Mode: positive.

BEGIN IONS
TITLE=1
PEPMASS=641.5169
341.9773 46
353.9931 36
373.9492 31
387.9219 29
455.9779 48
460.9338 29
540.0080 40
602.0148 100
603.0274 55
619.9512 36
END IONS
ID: Likely inorganic or metal-containing ion. Estimated probability 0.65. Observed at 81 s.

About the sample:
Sample metadata: a blank or control run
